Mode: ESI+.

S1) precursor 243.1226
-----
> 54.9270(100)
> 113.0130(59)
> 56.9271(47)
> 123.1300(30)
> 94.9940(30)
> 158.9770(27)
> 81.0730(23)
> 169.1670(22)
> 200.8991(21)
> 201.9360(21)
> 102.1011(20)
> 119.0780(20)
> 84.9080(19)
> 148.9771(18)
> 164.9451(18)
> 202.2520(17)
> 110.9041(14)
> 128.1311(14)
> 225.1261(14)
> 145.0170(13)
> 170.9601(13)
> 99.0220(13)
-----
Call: Ion formula probably C12H19O5+. This ion alone may not settle the call. Some main peaks are unassigned, so the spectrum may be mixed. Eluted at 3533 s.

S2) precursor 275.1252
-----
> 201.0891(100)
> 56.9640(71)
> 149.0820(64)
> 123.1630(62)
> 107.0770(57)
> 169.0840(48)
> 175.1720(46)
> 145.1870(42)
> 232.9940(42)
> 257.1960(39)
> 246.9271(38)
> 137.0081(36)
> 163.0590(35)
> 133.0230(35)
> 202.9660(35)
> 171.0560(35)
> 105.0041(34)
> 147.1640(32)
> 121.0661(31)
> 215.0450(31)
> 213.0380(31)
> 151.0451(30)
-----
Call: Unknown. Eluted at 3533 s.

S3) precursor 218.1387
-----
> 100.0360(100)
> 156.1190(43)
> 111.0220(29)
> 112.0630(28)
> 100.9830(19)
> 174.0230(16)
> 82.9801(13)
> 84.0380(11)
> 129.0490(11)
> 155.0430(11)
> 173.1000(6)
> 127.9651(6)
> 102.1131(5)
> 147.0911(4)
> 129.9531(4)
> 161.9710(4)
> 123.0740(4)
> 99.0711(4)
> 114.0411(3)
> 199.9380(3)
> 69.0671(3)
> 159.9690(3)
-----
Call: Ion formula probably C10H20NO4+. Some main peaks are unassigned, so the spectrum may be mixed. Eluted at 3533 s.

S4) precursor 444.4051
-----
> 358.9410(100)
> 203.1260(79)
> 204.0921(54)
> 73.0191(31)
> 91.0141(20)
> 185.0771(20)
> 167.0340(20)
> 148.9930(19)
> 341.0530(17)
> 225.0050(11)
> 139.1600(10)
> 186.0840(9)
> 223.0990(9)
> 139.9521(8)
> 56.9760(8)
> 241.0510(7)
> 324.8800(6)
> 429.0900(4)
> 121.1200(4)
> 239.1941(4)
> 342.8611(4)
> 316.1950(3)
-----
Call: Ion formula probably C26H54NO4+. Some main peaks are unassigned, so the spectrum may be mixed. Eluted at 3534 s.

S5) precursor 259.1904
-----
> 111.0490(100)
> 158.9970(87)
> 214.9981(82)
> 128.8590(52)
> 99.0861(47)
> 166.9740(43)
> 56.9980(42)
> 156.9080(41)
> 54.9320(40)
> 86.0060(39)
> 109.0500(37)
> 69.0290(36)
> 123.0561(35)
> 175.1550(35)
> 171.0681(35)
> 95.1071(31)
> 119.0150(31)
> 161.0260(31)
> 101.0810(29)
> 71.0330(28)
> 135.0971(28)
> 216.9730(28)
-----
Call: Ion formula probably C14H27O4+. Some main peaks are unassigned, so the spectrum may be mixed. Eluted at 3534 s.

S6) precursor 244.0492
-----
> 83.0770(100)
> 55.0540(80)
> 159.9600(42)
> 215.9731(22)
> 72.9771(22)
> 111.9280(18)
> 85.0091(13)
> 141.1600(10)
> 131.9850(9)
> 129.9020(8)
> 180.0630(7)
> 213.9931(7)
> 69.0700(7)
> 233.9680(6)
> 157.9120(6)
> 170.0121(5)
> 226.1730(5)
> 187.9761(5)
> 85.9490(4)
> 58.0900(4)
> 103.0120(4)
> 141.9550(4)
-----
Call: No confident match or formula. Eluted at 3534 s.

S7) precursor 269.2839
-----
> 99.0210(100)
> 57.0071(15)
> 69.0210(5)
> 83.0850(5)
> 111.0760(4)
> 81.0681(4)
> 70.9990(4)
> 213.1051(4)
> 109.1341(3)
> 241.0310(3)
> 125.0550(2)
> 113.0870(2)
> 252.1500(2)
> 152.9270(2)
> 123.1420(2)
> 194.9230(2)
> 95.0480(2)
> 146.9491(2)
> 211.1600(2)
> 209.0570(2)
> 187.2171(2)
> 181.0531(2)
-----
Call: Ion formula probably C18H37O+. Some main peaks are unassigned, so the spectrum may be mixed. Eluted at 3534 s.

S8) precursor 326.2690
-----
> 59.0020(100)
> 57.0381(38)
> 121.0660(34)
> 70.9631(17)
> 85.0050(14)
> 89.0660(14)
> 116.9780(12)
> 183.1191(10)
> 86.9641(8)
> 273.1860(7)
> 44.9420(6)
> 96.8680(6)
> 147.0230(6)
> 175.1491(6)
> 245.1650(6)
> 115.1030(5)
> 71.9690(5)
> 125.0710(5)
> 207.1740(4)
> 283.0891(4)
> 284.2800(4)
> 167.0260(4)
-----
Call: Ion formula probably C19H36NO3+. Some main peaks are unassigned, so the spectrum may be mixed. Eluted at 3534 s.

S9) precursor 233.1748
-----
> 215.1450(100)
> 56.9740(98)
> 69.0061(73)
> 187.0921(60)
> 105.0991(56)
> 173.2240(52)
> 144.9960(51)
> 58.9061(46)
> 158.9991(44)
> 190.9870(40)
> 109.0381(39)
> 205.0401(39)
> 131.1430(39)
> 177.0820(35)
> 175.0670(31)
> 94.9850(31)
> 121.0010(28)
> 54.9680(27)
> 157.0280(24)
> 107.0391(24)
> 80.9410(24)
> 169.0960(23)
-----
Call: No annotation. Eluted at 3534 s.

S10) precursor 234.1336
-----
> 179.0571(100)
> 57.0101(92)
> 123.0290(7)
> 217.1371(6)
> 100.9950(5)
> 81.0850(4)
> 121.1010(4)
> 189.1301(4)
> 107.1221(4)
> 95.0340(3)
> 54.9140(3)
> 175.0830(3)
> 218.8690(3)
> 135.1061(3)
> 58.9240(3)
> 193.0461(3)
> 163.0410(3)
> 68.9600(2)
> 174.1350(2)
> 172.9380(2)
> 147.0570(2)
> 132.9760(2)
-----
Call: Ion formula probably C10H20NO5+. Some main peaks are unassigned, so the spectrum may be mixed. Eluted at 3534 s.

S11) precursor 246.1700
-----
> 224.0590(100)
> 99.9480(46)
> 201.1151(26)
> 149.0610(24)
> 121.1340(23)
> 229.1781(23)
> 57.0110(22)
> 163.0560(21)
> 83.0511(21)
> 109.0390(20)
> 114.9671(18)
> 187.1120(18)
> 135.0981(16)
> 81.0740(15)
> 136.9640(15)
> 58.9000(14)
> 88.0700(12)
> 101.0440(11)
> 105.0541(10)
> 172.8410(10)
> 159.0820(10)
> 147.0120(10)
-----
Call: Ion formula probably C12H24NO4+. Some main peaks are unassigned, so the spectrum may be mixed. Eluted at 3534 s.

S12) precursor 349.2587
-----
> 147.0650(100) "C6H11O4+"
> 149.0780(27)
> 228.8880(23)
> 56.8930(20)
> 98.9590(8)
> 175.0661(7)
> 59.0670(7)
> 119.1031(6)
> 331.2070(6)
> 313.1690(6)
> 81.1060(5)
> 71.0020(5)
> 242.9330(5)
> 120.1231(5)
> 123.0450(4)
> 189.0940(4)
> 289.3290(4)
> 332.0560(4)
> 120.9310(4)
> 210.1610(3)
> 225.0320(3)
> 262.9800(3)
-----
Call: Ion formula probably C18H37O6+. Eluted at 3534 s.

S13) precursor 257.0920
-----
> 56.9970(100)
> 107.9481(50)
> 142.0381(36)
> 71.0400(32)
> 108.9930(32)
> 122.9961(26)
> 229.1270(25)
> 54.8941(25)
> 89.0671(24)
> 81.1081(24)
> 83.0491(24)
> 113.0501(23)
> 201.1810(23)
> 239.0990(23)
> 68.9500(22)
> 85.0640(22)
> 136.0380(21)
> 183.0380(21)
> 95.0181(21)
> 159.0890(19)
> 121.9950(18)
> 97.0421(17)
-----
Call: No annotation. Eluted at 3534 s.

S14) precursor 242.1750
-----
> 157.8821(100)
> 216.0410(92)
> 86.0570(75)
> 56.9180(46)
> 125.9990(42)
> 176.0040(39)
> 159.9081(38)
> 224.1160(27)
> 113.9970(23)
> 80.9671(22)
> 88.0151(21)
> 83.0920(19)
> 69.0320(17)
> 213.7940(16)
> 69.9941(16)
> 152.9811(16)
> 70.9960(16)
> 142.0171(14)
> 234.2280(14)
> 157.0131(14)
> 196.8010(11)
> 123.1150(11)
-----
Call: Ion formula probably C13H24NO3+. Some main peaks are unassigned, so the spectrum may be mixed. Eluted at 3535 s.

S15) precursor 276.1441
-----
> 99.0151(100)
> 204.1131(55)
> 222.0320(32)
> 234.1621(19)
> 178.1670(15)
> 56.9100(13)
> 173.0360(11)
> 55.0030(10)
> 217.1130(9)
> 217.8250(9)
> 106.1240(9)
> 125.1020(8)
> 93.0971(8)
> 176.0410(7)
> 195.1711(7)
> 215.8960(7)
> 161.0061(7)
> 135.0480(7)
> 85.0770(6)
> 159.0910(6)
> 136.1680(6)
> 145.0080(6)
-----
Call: Mass differences fit H3PO4 to 178.1670. Eluted at 3535 s.

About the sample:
Sample origin: Homo sapiens
MS platform: Orbitrap Eclipse
Sample: material: plasma (NIST SRM 1950 reference material); method: MS/MS in quadrupole linear ion trap
Study: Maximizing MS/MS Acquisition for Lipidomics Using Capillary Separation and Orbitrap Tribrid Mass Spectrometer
